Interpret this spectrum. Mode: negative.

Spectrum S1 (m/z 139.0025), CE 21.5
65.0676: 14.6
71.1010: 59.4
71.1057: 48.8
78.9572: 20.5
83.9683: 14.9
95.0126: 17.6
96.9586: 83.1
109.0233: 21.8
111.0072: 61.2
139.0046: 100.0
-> Precursor loses CO to 111.0072. Formula: undetermined. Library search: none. The spectrum may be mixed. Eluted at 37.8 min.

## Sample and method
Source: Solanum lycopersicum
MS platform: Thermo Q Exactive Plus Orbitrap
Study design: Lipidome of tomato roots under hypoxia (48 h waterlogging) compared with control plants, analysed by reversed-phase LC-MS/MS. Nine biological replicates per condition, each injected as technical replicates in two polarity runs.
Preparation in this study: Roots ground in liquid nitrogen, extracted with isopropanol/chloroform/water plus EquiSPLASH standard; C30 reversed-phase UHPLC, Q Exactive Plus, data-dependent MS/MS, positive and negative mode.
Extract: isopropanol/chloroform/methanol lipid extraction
Material: roots
Treatment: control (no waterlogging)
Strain: Moneymaker
Method: C30 reversed phase, negative mode
Data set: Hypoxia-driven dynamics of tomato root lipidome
